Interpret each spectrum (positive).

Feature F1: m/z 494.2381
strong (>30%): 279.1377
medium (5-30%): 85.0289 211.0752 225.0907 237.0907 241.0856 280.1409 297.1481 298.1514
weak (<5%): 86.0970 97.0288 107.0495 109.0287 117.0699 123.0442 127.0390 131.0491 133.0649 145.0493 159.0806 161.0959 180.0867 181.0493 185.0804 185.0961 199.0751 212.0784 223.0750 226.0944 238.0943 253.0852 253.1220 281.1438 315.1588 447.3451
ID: Likely formula C25H32O9 ([M+NH4]+, ion C25H36NO9+). Retention time: 2.4 min.

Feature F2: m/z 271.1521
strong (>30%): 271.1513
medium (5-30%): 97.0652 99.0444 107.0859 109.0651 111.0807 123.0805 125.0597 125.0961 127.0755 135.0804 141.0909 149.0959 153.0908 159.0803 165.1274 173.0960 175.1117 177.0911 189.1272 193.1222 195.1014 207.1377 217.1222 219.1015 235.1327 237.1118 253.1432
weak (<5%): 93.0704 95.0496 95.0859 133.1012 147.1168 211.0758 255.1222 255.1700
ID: Candidate ion formulas, none certain: C8H24N4O4P+ 0.32. By mass alone: 165.1274 C11H17O+, 147.1168 C11H15+, 141.0909 C8H13O2+, 133.1012 C10H13+, 125.0597 C7H9O2+, 107.0859 C8H11+, 95.0859 C7H11+, 93.0704 C7H9+. Retention time: 2.4 min.

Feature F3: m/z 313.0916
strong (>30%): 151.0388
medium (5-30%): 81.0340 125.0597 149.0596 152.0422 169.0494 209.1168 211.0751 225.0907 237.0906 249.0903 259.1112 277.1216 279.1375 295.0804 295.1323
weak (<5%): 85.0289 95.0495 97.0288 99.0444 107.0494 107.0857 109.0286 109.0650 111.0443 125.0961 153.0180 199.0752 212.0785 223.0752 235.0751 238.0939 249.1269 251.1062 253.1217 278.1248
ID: Tentative composition C14H17O8+. Estimated probability 0.88. Retention time: 2.4 min.
Peaks:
  m/z 295.0804 C14H15O7+ (loss of H2O)
  m/z 169.0494 C8H9O4+
  m/z 151.0388 C8H7O3+
  m/z 149.0596 C9H9O2+
  m/z 125.0597 C7H9O2+
  m/z 109.0286 C6H5O2+
  m/z 85.0289 C4H5O2+
  m/z 81.0340 C5H5O+

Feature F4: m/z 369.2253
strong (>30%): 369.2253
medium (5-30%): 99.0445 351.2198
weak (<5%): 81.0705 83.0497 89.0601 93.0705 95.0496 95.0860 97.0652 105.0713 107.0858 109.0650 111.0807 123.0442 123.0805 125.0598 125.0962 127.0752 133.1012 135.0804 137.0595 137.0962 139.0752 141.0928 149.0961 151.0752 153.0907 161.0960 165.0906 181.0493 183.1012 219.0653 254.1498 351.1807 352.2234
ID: Tentative composition C20H33O6+. A better scan would help confirm this. Estimated probability 0.66. Retention time: 2.4 min.
Peaks:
  m/z 369.2253 precursor
  m/z 183.1012 C10H15O3+
  m/z 181.0493 C9H9O4+
  m/z 165.0906 C10H13O2+
  m/z 161.0960 C11H13O+
  m/z 153.0907 C9H13O2+
  m/z 151.0752 C9H11O2+
  m/z 139.0752 C8H11O2+
  m/z 137.0962 C9H13O+
  m/z 137.0595 C8H9O2+
  m/z 133.1012 C10H13+
  m/z 127.0752 C7H11O2+
  m/z 125.0598 C7H9O2+
  m/z 123.0442 C7H7O2+
  m/z 111.0807 C7H11O+
  m/z 109.0650 C7H9O+
  m/z 107.0858 C8H11+
  m/z 99.0445 C5H7O2+
  m/z 97.0652 C6H9O+
  m/z 95.0860 C7H11+
  m/z 95.0496 C6H7O+
  m/z 93.0705 C7H9+
  m/z 89.0601 C4H9O2+
  m/z 83.0497 C5H7O+
  m/z 81.0705 C6H9+
Candidates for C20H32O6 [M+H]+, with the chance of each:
  Picronolide, CCC1OC(=O)C(C)C(=O)C(C)C(O)C(C)CC(C)C(=O)C=CC1(C)O: 0.09
  CCC1OC(=O)C(C)C(=O)C(C)C(O)C(C)(O)CC(C)C(=O)C=CC1C: 0.04
  something else: 0.87

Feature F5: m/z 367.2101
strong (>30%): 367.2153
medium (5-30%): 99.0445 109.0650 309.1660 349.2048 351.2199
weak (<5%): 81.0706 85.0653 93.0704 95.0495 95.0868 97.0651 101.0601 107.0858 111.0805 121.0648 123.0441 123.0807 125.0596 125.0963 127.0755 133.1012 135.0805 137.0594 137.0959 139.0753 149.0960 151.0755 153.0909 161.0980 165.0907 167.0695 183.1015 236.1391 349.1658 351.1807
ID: By mass alone: 137.0959 C9H13O+, 133.1012 C10H13+, 127.0755 C7H11O2+, 125.0596 C7H9O2+, 123.0441 C7H7O2+, 121.0648 C8H9O+, 111.0805 C7H11O+, 109.0650 C7H9O+, 107.0858 C8H11+, 101.0601 C5H9O2+, 99.0445 C5H7O2+, 97.0651 C6H9O+, 95.0495 C6H7O+, 93.0704 C7H9+, 85.0653 C5H9O+. Retention time: 2.4 min.

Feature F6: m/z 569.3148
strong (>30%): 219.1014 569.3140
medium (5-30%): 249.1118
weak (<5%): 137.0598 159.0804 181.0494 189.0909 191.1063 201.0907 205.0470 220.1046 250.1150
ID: Likely dodecaethylene glycol, OCCOCCOCCOCCOCCOCCOCCOCCOCCOCCOCCOCCO (C24H50O13, [M+Na]+). Likely class: Organooxygen compounds. Another ion of the same compound would help confirm this. Estimated probability 0.75. Retention time: 2.4 min.
Peaks:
  m/z 569.3140 precursor
  m/z 249.1118 C14H17O4+
  m/z 219.1014 C13H15O3+
  m/z 189.0909 C12H13O2+
  m/z 181.0494 C9H9O4+

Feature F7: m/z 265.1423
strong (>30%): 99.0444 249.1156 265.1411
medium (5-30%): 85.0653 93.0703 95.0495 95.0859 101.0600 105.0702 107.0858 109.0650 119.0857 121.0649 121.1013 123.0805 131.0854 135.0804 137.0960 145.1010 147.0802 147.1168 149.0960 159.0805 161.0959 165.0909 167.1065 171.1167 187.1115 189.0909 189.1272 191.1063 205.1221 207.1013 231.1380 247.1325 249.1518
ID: Precursor loses H2O to 247.1325, C2H4O2 to 205.1221, C6H10O4 to 119.0857. By mass alone: 171.1167 C13H15+, 147.1168 C11H15+, 145.1010 C11H13+, 137.0960 C9H13O+, 131.0854 C10H11+, 121.0649 C8H9O+, 119.0857 C9H11+, 109.0650 C7H9O+, 107.0858 C8H11+, 105.0702 C8H9+, 101.0600 C5H9O2+, 99.0444 C5H7O2+, 95.0859 C7H11+, 95.0495 C6H7O+, 93.0703 C7H9+, 85.0653 C5H9O+. Retention time: 2.4 min.

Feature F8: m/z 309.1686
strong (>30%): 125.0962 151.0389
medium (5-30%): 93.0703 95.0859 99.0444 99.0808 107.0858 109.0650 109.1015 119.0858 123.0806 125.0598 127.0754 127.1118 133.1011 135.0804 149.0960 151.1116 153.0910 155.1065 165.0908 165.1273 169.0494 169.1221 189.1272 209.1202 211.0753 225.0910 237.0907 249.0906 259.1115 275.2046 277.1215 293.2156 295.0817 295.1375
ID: Candidate ion formulas, none certain: C17H25O5+ 0.31. By mass alone: 169.1221 C10H17O2+, 165.1273 C11H17O+, 155.1065 C9H15O2+, 151.1116 C10H15O+, 133.1011 C10H13+, 127.1118 C8H15O+, 127.0754 C7H11O2+, 125.0598 C7H9O2+, 119.0858 C9H11+, 109.1015 C8H13+, 109.0650 C7H9O+, 107.0858 C8H11+, 99.0808 C6H11O+, 99.0444 C5H7O2+, 95.0859 C7H11+, 93.0703 C7H9+. Retention time: 2.5 min.

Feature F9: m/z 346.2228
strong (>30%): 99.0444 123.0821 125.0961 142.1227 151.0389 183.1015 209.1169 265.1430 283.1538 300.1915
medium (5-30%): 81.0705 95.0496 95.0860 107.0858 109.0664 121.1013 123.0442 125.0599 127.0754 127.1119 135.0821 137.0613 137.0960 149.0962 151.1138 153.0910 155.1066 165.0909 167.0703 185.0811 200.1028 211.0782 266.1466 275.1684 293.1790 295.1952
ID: Tentative composition C17H32NO6+. The call may need more than this one scan. Estimated probability 0.65. Retention time: 2.5 min.
Peaks:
  m/z 283.1538 C15H23O5+ (loss of C2H9NO)
  m/z 265.1430 C15H21O4+ (loss of C2H11NO2)
  m/z 185.0811 C9H13O4+
  m/z 183.1015 C10H15O3+
  m/z 167.0703 C9H11O3+
  m/z 165.0909 C10H13O2+
  m/z 155.1066 C9H15O2+
  m/z 153.0910 C9H13O2+
  m/z 151.0389 C8H7O3+
  m/z 137.0960 C9H13O+
  m/z 127.1119 C8H15O+
  m/z 127.0754 C7H11O2+
  m/z 125.0599 C7H9O2+
  m/z 123.0442 C7H7O2+
  m/z 107.0858 C8H11+
  m/z 99.0444 C5H7O2+
  m/z 95.0860 C7H11+
  m/z 95.0496 C6H7O+
  m/z 81.0705 C6H9+

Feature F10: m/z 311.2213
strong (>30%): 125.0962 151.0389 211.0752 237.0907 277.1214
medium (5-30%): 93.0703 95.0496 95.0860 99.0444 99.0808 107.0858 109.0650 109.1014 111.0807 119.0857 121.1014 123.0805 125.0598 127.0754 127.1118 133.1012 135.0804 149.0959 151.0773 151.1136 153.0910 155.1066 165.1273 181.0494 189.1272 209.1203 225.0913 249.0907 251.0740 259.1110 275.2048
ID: Likely formula C18H30O4 ([M+H]+, ion C18H31O4+). Estimated probability 0.71. Retention time: 2.5 min.
Peaks:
  m/z 165.1273 C11H17O+
  m/z 155.1066 C9H15O2+
  m/z 153.0910 C9H13O2+
  m/z 151.0389 C8H7O3+
  m/z 133.1012 C10H13+
  m/z 127.1118 C8H15O+
  m/z 127.0754 C7H11O2+
  m/z 125.0598 C7H9O2+
  m/z 119.0857 C9H11+
  m/z 111.0807 C7H11O+
  m/z 109.1014 C8H13+
  m/z 109.0650 C7H9O+
  m/z 107.0858 C8H11+
  m/z 99.0808 C6H11O+
  m/z 99.0444 C5H7O2+
  m/z 95.0860 C7H11+
  m/z 95.0496 C6H7O+
  m/z 93.0703 C7H9+

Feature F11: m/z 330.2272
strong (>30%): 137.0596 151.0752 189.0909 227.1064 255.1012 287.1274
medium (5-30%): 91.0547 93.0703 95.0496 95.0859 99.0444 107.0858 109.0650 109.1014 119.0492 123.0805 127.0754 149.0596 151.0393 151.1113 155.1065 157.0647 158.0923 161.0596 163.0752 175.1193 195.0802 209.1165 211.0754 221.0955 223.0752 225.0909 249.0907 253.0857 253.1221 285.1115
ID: Tentative composition C17H32NO5+. Estimated probability 0.67. Retention time: 2.5 min.
Peaks:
  m/z 163.0752 C10H11O2+
  m/z 161.0596 C10H9O2+
  m/z 157.0647 C11H9O+
  m/z 155.1065 C9H15O2+
  m/z 151.1113 C10H15O+
  m/z 151.0752 C9H11O2+
  m/z 151.0393 C8H7O3+
  m/z 149.0596 C9H9O2+
  m/z 137.0596 C8H9O2+
  m/z 127.0754 C7H11O2+
  m/z 119.0492 C8H7O+
  m/z 109.1014 C8H13+
  m/z 109.0650 C7H9O+
  m/z 107.0858 C8H11+
  m/z 99.0444 C5H7O2+
  m/z 95.0859 C7H11+
  m/z 95.0496 C6H7O+
  m/z 93.0703 C7H9+
  m/z 91.0547 C7H7+

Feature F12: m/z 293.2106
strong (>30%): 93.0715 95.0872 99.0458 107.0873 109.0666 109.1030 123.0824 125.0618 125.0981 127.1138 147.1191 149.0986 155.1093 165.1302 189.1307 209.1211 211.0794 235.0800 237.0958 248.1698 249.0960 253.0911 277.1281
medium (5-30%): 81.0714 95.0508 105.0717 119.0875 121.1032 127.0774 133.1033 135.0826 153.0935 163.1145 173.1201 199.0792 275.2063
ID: Ion formula C18H29O3+; adduct and structure open. A better scan would help confirm this. Some main peaks are unassigned, so the spectrum may be mixed. Retention time: 2.5 min.

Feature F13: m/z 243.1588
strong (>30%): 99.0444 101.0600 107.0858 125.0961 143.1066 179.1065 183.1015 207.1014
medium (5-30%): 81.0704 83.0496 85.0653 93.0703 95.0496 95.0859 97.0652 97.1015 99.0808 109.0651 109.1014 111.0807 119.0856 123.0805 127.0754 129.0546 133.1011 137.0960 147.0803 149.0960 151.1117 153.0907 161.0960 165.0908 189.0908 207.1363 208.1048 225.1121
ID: Likely formula C13H22O4 ([M+H]+, ion C13H23O4+). Estimated probability 0.90. Retention time: 2.5 min.
Peaks:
  m/z 183.1015 C10H15O3+ (loss of C3H8O)
  m/z 179.1065 C11H15O2+ (loss of C2H8O2)
  m/z 165.0908 C10H13O2+ (loss of C3H10O2)
  m/z 161.0960 C11H13O+ (loss of C2H10O3)
  m/z 153.0907 C9H13O2+ (loss of C4H10O2)
  m/z 151.1117 C10H15O+ (loss of C3H8O3)
  m/z 147.0803 C10H11O+ (loss of C3H12O3)
  m/z 143.1066 C8H15O2+
  m/z 137.0960 C9H13O+
  m/z 133.1011 C10H13+
  m/z 129.0546 C6H9O3+
  m/z 127.0754 C7H11O2+
  m/z 119.0856 C9H11+
  m/z 111.0807 C7H11O+
  m/z 109.1014 C8H13+
  m/z 109.0651 C7H9O+
  m/z 107.0858 C8H11+
  m/z 101.0600 C5H9O2+
  m/z 99.0808 C6H11O+
  m/z 99.0444 C5H7O2+
  m/z 97.1015 C7H13+
  m/z 97.0652 C6H9O+
  m/z 95.0859 C7H11+
  m/z 95.0496 C6H7O+
  m/z 93.0703 C7H9+
  m/z 85.0653 C5H9O+
  m/z 83.0496 C5H7O+
  m/z 81.0704 C6H9+

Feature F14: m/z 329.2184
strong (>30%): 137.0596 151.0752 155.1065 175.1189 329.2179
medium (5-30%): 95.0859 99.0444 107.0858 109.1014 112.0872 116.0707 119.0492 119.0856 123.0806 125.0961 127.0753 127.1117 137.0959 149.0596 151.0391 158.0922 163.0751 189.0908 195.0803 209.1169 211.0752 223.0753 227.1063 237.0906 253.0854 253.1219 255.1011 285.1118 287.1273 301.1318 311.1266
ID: Candidate ion formulas, none certain: C15H29N4O4+ 0.13. By mass alone: 158.0922 C6H12N3O2+, 155.1065 C9H15O2+, 137.0959 C9H13O+, 127.1117 C8H15O+, 127.0753 C7H11O2+, 119.0856 C9H11+, 116.0707 C5H10NO2+, 109.1014 C8H13+, 107.0858 C8H11+, 99.0444 C5H7O2+, 95.0859 C7H11+. Retention time: 2.5 min.

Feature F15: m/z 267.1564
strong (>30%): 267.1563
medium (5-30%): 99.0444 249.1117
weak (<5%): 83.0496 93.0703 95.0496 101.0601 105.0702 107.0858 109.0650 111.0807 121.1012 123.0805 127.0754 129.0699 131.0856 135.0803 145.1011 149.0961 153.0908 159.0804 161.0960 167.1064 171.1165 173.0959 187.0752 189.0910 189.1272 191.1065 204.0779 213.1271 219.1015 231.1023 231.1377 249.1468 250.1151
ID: Ion formula C13H24NaO4+; adduct and structure open. Another ion of the same compound would help confirm this. Retention time: 2.5 min.

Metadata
Species named by the depositors: Bike
Acquired on: Q Exactive
Study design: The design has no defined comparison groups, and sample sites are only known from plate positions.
Preparation in this study: Surfaces swabbed with prewashed 50% ethanol swabs; data-dependent MS/MS on a Q Exactive.
Sample: material: swab of bike, helmet or lock surface; setting: bike and helmet surfaces; extract: 50% ethanol swab
Dataset: Wide MS Course Human Habitat Group 1
